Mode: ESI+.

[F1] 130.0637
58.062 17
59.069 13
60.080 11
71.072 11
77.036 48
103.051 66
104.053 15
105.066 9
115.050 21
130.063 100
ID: No confident formula. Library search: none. Eluted at 1.5 min.

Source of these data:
Species: Antarctic bacteria
Acquired on: Agilent QTOF
Medium: GYA
Treatment: untreated control
Study: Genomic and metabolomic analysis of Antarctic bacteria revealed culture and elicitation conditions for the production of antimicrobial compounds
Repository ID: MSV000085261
